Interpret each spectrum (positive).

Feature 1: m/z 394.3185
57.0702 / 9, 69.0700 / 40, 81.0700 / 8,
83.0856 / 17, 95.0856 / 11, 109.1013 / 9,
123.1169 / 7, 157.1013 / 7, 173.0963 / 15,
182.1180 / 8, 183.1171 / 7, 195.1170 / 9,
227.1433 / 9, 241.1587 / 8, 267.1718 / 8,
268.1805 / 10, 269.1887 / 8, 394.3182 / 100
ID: Best ion formula, uncertain: C28H41O+. The selected precursor is its M+1 isotope peak. (p = 0.78). It comes off at 9.6 min.

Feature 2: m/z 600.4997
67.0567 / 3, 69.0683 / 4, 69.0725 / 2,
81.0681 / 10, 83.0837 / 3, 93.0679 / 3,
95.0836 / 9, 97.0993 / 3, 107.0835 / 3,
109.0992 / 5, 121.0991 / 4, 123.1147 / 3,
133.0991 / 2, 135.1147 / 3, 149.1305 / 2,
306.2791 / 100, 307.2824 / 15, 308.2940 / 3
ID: Tentative formulas, best first: C38H66NO4+, score 0.10. It comes off at 9.5 min.

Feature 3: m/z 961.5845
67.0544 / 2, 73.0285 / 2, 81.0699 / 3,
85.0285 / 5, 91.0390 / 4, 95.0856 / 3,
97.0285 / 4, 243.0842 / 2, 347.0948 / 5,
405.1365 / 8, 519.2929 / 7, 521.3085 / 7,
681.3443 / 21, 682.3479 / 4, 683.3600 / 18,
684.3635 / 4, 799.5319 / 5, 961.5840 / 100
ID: Best ion formula, uncertain: C48H85N2O17+. Another ion of the same compound would help confirm this. (p = 0.64). It comes off at 9.4 min.
Assigned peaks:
- 67.0544 C5H7+
- 73.0285 C3H5O2+
- 81.0699 C6H9+
- 85.0285 C4H5O2+
- 91.0390 C3H7O3+
- 95.0856 C7H11+
- 97.0285 C5H5O2+
- 347.0948 C24H13NO2+•
- 519.2929 C24H43N2O10+
- 681.3443 C30H53N2O15+
- 683.3600 C30H55N2O15+
- 799.5319 C42H75N2O12+
- 961.5840 C48H85N2O17+ precursor

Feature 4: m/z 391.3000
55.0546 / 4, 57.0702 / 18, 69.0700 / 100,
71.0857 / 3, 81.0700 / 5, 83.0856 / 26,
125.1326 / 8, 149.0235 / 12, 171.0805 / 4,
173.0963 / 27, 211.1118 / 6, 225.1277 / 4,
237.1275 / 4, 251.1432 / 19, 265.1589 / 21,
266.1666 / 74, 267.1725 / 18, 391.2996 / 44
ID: Best ion formula, uncertain: C28H39O+. Another ion of the same compound would help confirm this. (p = 0.58). It comes off at 9.6 min.
Assigned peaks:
- 57.0702 C4H9+
- 69.0700 C5H9+
- 81.0700 C6H9+
- 83.0856 C6H11+
- 125.1326 C9H17+
- 171.0805 C12H11O+
- 173.0963 C12H13O+
- 211.1118 C15H15O+
- 237.1275 C17H17O+
- 251.1432 C18H19O+
- 265.1589 C19H21O+
- 266.1666 C19H22O+•
- 391.2996 C28H39O+ precursor

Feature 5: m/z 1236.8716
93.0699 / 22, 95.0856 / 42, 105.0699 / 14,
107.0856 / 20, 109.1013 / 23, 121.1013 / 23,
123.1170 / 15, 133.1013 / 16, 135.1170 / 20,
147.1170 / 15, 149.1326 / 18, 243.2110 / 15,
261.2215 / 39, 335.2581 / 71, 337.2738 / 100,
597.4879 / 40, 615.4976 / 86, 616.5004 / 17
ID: Fragments with one fitting formula: 149.1326 C11H17+, 147.1170 C11H15+, 135.1170 C10H15+, 133.1013 C10H13+, 123.1170 C9H15+, 109.1013 C8H13+, 107.0856 C8H11+, 105.0699 C8H9+, 95.0856 C7H11+, 93.0699 C7H9+. It comes off at 9.5 min.

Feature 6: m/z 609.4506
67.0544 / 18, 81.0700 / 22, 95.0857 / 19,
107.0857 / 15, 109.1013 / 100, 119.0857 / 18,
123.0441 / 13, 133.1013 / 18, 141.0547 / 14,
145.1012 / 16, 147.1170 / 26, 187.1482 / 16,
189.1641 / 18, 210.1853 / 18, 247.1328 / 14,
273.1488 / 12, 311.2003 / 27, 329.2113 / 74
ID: Best ion formula, uncertain: C39H61O5+. A better scan would help confirm this. (p = 0.82). It comes off at 9.6 min.
Assigned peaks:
- 67.0544 C5H7+
- 81.0700 C6H9+
- 95.0857 C7H11+
- 107.0857 C8H11+
- 109.1013 C8H13+
- 119.0857 C9H11+
- 123.0441 C7H7O2+
- 133.1013 C10H13+
- 141.0547 C7H9O3+
- 145.1012 C11H13+
- 147.1170 C11H15+
- 187.1482 C14H19+
- 189.1641 C14H21+
- 247.1328 C15H19O3+
- 273.1488 C17H21O3+
- 311.2003 C21H27O2+
- 329.2113 C21H29O3+

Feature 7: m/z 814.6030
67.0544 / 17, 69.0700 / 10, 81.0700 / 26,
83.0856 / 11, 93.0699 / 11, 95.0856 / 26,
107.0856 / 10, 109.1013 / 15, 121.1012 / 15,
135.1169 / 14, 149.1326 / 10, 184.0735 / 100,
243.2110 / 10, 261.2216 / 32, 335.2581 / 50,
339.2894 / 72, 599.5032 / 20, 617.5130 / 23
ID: Fragments with one fitting formula: 149.1326 C11H17+, 135.1169 C10H15+, 109.1013 C8H13+, 107.0856 C8H11+, 95.0856 C7H11+, 93.0699 C7H9+, 83.0856 C6H11+, 81.0700 C6H9+, 69.0700 C5H9+, 67.0544 C5H7+. It comes off at 9.5 min.

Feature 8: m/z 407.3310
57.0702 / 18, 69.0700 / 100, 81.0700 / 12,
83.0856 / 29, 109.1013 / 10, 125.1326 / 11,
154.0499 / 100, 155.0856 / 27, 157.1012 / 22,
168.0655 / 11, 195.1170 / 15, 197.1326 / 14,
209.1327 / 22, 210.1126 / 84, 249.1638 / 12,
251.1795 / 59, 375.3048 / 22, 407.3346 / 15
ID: Best ion formula, uncertain: C29H43O+. (p = 0.59). It comes off at 9.6 min.
Possible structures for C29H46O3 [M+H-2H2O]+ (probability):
- 17% COC1C=C2C(=CCC3(C)C2CCC3C(C)C=CC(C)C(C)C)C2(C)CCC(O)CC12O
- 83% none of these
Assigned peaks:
- 57.0702 C4H9+
- 69.0700 C5H9+
- 81.0700 C6H9+
- 83.0856 C6H11+
- 109.1013 C8H13+
- 125.1326 C9H17+
- 155.0856 C12H11+
- 157.1012 C12H13+
- 195.1170 C15H15+
- 197.1326 C15H17+
- 209.1327 C16H17+
- 249.1638 C19H21+
- 251.1795 C19H23+
- 375.3048 C28H39+ (CH4O lost)
- 407.3346 C29H43O+ precursor

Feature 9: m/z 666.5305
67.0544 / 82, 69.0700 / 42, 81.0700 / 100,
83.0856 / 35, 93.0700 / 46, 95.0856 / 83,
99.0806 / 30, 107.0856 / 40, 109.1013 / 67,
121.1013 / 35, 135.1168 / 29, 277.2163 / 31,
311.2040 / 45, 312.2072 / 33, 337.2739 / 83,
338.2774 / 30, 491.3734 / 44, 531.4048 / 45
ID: Ion C39H72NO7+, likely [M+NH4]+ of C39H68O7; structure open. A better scan would help confirm this. (p = 0.70). It comes off at 9.6 min.
Possible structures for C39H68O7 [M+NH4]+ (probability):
- 30% Uvaricin, CCCCCCCCCCC(OC(C)=O)C1CCC(C2CCC(C(O)CCCCCCCCCCCCC3=CC(C)OC3=O)O2)O1
- 70% none of these
Assigned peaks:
- 67.0544 C5H7+
- 69.0700 C5H9+
- 81.0700 C6H9+
- 83.0856 C6H11+
- 93.0700 C7H9+
- 95.0856 C7H11+
- 99.0806 C6H11O+
- 107.0856 C8H11+
- 109.1013 C8H13+
- 135.1168 C10H15+
- 277.2163 C18H29O2+
- 337.2739 C21H37O3+
- 491.3734 C30H51O5+

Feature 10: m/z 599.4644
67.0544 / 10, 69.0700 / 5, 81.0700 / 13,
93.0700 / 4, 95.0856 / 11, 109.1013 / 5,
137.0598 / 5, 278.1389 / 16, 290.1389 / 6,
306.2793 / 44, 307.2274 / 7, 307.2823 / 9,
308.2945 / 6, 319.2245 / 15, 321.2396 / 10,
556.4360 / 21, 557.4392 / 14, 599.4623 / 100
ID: Best ion formula, uncertain: C36H64NaO5+. A better scan would help confirm this. It comes off at 9.5 min.

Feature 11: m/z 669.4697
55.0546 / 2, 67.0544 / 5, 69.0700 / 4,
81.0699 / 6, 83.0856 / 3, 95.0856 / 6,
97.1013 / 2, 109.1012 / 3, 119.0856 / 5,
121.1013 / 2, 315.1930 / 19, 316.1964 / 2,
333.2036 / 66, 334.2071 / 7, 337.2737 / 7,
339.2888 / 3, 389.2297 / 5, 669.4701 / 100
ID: Fragments with one fitting formula: 119.0856 C9H11+, 109.1012 C8H13+, 95.0856 C7H11+, 81.0699 C6H9+, 69.0700 C5H9+, 67.0544 C5H7+. It comes off at 9.5 min.

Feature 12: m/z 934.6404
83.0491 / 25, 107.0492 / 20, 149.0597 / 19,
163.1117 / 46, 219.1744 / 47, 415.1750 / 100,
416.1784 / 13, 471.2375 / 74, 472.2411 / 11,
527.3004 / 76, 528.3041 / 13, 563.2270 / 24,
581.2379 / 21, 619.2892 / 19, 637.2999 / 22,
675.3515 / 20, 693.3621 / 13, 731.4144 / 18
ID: [M+NH4]+ of C56H84O10, probably CC(C)(C)c1cc(CCC(=O)OCC(CO)(COC(=O)CCc2cc(C(C)(C)C)c(O)c(C(C)(C)C)c2)COC(=O)CCc2cc(C(C)(C)C)c(O)c(C(C)(C)C)c2)cc(C(C)(C)C)c1O. (p = 0.75). It comes off at 9.6 min.
Possible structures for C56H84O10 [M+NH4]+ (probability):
- 75% CC(C)(C)c1cc(CCC(=O)OCC(CO)(COC(=O)CCc2cc(C(C)(C)C)c(O)c(C(C)(C)C)c2)COC(=O)CCc2cc(C(C)(C)C)c(O)c(C(C)(C)C)c2)cc(C(C)(C)C)c1O
- 25% none of these
Assigned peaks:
- 83.0491 C5H7O+
- 107.0492 C7H7O+ hydroxybenzyl
- 149.0597 C9H9O2+
- 163.1117 C11H15O+
- 219.1744 C15H23O+ (piece *Cc1cc(C(C)(C)C)c(O)c(C(C)(C)C)c1)
- 415.1750 C23H27O7+
- 471.2375 C27H35O7+
- 527.3004 C31H43O7+
- 581.2379 C32H37O10+
- 637.2999 C36H45O10+
- 693.3621 C40H53O10+

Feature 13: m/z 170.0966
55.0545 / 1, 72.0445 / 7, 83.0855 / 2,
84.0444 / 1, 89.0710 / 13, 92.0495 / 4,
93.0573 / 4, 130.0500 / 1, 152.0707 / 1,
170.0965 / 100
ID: Composition C12H12N+; not identified further. It comes off at 9.5 min.

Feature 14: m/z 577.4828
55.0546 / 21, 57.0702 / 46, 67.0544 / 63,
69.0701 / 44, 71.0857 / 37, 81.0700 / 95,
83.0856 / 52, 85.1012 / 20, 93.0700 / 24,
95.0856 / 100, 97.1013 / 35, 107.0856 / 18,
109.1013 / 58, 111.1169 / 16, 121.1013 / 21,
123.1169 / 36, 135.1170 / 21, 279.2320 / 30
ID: Best ion formula, uncertain: C36H65O5+. Class: Glycerolipids. A better scan would help confirm this. (p = 0.90). It comes off at 9.6 min.
Assigned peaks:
- 55.0546 C4H7+
- 57.0702 C4H9+
- 67.0544 C5H7+
- 69.0701 C5H9+
- 71.0857 C5H11+
- 81.0700 C6H9+
- 83.0856 C6H11+
- 85.1012 C6H13+
- 93.0700 C7H9+
- 95.0856 C7H11+
- 97.1013 C7H13+
- 107.0856 C8H11+
- 109.1013 C8H13+
- 111.1169 C8H15+
- 123.1169 C9H15+
- 135.1170 C10H15+
- 279.2320 C18H31O2+

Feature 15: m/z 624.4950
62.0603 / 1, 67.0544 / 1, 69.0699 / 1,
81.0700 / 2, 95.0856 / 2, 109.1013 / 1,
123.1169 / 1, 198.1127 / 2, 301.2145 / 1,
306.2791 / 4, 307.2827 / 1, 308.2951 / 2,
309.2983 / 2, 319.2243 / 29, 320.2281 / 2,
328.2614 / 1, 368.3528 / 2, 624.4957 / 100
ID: Best ion formula, uncertain: C38H67NNaO4+. Another ion of the same compound would help confirm this. (p = 0.68). It comes off at 9.6 min.
Assigned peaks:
- 62.0603 C2H8NO+
- 81.0700 C6H9+
- 95.0856 C7H11+
- 109.1013 C8H13+
- 198.1127 C10H16NO3+
- 301.2145 C18H30NaO2+
- 306.2791 C20H36NO+
- 308.2951 C20H38NO+
- 319.2243 C18H32NaO3+
- 368.3528 C23H46NO2+
- 624.4957 C38H67NNaO4+ precursor

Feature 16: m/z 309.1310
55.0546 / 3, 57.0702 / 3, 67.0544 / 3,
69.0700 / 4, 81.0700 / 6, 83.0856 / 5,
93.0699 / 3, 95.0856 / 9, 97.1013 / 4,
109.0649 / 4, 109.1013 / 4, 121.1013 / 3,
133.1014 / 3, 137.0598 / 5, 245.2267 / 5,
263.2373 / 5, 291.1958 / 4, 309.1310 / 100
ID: Ion C14H22NaO6+, likely [M+Na]+ of C14H22O6; structure open. (p = 0.72). It comes off at 9.4 min.
Assigned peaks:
- 55.0546 C4H7+
- 57.0702 C4H9+
- 67.0544 C5H7+
- 69.0700 C5H9+
- 81.0700 C6H9+
- 83.0856 C6H11+
- 93.0699 C7H9+
- 95.0856 C7H11+
- 97.1013 C7H13+
- 109.0649 C7H9O+
- 109.1013 C8H13+
- 133.1014 C10H13+
- 137.0598 C8H9O2+
- 309.1310 C14H22NaO6+ precursor

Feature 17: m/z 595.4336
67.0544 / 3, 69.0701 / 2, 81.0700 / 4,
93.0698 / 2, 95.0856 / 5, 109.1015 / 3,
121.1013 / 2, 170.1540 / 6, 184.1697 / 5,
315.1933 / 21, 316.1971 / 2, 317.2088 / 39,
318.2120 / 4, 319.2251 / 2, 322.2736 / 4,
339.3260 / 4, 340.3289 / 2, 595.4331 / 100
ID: Best ion formula, uncertain: C36H60NaO5+. (p = 0.64). It comes off at 9.6 min.
Assigned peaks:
- 67.0544 C5H7+
- 69.0701 C5H9+
- 81.0700 C6H9+
- 93.0698 C7H9+
- 95.0856 C7H11+
- 109.1015 C8H13+
- 315.1933 C18H28NaO3+
- 317.2088 C18H30NaO3+
- 319.2251 C18H32NaO3+
- 339.3260 C22H43O2+
- 595.4331 C36H60NaO5+ precursor

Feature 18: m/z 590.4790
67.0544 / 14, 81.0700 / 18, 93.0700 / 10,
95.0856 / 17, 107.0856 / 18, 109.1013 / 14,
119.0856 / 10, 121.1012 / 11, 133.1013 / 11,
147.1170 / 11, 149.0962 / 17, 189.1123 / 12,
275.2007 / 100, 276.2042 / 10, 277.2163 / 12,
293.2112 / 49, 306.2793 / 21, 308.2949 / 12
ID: Best ion formula, uncertain: C36H64NO5+. A better scan would help confirm this. (p = 0.84). It comes off at 9.6 min.
Assigned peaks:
- 67.0544 C5H7+
- 81.0700 C6H9+
- 93.0700 C7H9+
- 95.0856 C7H11+
- 107.0856 C8H11+
- 109.1013 C8H13+
- 119.0856 C9H11+
- 133.1013 C10H13+
- 147.1170 C11H15+
- 149.0962 C10H13O+
- 189.1123 C9H17O4+
- 275.2007 C18H27O2+
- 277.2163 C18H29O2+
- 293.2112 C18H29O3+
- 306.2793 C20H36NO+
- 308.2949 C20H38NO+

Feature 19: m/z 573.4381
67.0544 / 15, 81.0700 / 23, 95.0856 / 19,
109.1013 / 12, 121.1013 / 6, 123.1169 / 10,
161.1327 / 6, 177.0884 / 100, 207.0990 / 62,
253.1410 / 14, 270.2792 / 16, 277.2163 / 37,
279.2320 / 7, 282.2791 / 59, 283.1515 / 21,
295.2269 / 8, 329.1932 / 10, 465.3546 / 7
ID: Fragments with one fitting formula: 161.1327 C12H17+, 123.1169 C9H15+, 109.1013 C8H13+, 95.0856 C7H11+, 81.0700 C6H9+, 67.0544 C5H7+. It comes off at 9.5 min.

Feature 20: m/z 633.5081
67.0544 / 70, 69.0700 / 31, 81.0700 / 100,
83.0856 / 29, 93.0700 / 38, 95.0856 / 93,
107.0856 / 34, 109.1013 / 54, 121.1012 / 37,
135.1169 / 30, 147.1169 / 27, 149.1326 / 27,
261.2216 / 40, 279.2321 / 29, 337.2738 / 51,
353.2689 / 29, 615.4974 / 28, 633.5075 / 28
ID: Best ion formula, uncertain: C39H69O6+. It comes off at 9.5 min.
Assigned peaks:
- 67.0544 C5H7+
- 69.0700 C5H9+
- 81.0700 C6H9+
- 83.0856 C6H11+
- 93.0700 C7H9+
- 95.0856 C7H11+
- 107.0856 C8H11+
- 109.1013 C8H13+
- 135.1169 C10H15+
- 147.1169 C11H15+
- 149.1326 C11H17+
- 261.2216 C18H29O+
- 279.2321 C18H31O2+
- 337.2738 C21H37O3+
- 353.2689 C21H37O4+
- 615.4974 C39H67O5+ (H2O lost)
- 633.5075 C39H69O6+ precursor

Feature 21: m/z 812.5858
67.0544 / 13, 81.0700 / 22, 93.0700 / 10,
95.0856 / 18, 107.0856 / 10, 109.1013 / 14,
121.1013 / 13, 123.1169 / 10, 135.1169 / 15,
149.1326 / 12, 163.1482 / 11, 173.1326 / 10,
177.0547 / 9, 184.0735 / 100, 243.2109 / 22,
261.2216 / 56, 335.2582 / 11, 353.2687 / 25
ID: Fragments with one fitting formula: 173.1326 C13H17+, 163.1482 C12H19+, 149.1326 C11H17+, 135.1169 C10H15+, 123.1169 C9H15+, 109.1013 C8H13+, 107.0856 C8H11+, 95.0856 C7H11+, 93.0700 C7H9+, 81.0700 C6H9+, 67.0544 C5H7+. It comes off at 9.5 min.

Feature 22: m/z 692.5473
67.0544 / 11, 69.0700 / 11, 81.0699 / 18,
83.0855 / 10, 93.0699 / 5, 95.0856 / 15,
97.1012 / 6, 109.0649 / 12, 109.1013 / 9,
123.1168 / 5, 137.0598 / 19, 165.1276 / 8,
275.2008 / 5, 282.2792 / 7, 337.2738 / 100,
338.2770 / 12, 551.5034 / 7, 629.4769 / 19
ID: Best ion formula, uncertain: C41H74NO7+. (p = 0.59). It comes off at 9.5 min.
Assigned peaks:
- 67.0544 C5H7+
- 69.0700 C5H9+
- 81.0699 C6H9+
- 83.0855 C6H11+
- 93.0699 C7H9+
- 95.0856 C7H11+
- 97.1012 C7H13+
- 109.0649 C7H9O+
- 109.1013 C8H13+
- 123.1168 C9H15+
- 137.0598 C8H9O2+
- 165.1276 C11H17O+
- 275.2008 C18H27O2+
- 282.2792 C18H36NO+
- 337.2738 C21H37O3+
- 551.5034 C35H67O4+
- 629.4769 C39H65O6+ (C2H9NO lost)

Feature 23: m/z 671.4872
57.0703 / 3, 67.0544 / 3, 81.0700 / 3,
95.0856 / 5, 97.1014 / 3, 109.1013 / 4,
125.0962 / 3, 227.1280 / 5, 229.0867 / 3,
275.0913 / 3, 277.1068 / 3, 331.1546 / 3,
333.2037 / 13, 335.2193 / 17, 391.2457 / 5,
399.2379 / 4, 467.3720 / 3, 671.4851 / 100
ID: Best ion formula, uncertain: C39H68NaO7+. A better scan would help confirm this. (p = 0.65). It comes off at 9.4 min.
Assigned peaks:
- 57.0703 C4H9+
- 67.0544 C5H7+
- 81.0700 C6H9+
- 95.0856 C7H11+
- 97.1014 C7H13+
- 109.1013 C8H13+
- 125.0962 C8H13O+
- 227.1280 C12H19O4+
- 229.0867 C14H13O3+
- 275.0913 C15H15O5+
- 277.1068 C15H17O5+
- 331.1546 C19H23O5+
- 333.2037 C18H30NaO4+
- 335.2193 C18H32NaO4+
- 391.2457 C21H36NaO5+
- 399.2379 C21H35O7+
- 671.4851 C39H68NaO7+ precursor

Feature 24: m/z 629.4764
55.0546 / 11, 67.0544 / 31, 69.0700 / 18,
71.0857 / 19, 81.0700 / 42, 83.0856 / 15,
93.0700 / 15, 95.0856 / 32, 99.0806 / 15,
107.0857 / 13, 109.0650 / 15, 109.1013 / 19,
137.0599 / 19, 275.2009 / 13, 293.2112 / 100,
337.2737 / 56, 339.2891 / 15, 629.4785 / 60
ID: Best ion formula, uncertain: C39H65O6+. A better scan would help confirm this. (p = 0.84). It comes off at 9.6 min.
Assigned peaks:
- 55.0546 C4H7+
- 67.0544 C5H7+
- 69.0700 C5H9+
- 71.0857 C5H11+
- 81.0700 C6H9+
- 83.0856 C6H11+
- 93.0700 C7H9+
- 95.0856 C7H11+
- 99.0806 C6H11O+
- 107.0857 C8H11+
- 109.0650 C7H9O+
- 109.1013 C8H13+
- 137.0599 C8H9O2+
- 275.2009 C18H27O2+
- 293.2112 C18H29O3+
- 337.2737 C21H37O3+
- 339.2891 C21H39O3+
- 629.4785 C39H65O6+ precursor

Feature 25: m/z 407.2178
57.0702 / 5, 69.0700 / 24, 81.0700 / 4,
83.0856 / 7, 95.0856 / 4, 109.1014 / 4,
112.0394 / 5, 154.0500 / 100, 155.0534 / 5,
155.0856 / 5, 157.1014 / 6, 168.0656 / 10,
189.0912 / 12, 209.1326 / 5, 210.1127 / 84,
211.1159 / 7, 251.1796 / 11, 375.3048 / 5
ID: Tentative formulas, best first: C21H31N2O6+, score 0.61. Under C21H31N2O6+: fragment formulas: 251.1796 C19H23+, 210.1127 C11H16NO3+, 209.1326 C16H17+, 189.0912 C12H13O2+, 168.0656 C8H10NO3+, 157.1014 C12H13+, 155.0856 C12H11+, 154.0500 C7H8NO3+, 112.0394 C5H6NO2+, 83.0856 C6H11+, 81.0700 C6H9+, 69.0700 C5H9+, 57.0702 C4H9+. It comes off at 9.6 min.

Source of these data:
Species: Alternaria
Mass spectrometer: Q Exactive
Preparation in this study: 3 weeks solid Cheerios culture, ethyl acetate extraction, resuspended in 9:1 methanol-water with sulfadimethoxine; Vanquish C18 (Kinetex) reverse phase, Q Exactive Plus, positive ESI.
Time: 3 weeks
Method: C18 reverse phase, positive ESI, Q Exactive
Extract: ethyl acetate
Material: fungal culture extract
Project: Chemical and Genetic Fungal Diversity
Tags: LCMS, ALTERNARIA
MassIVE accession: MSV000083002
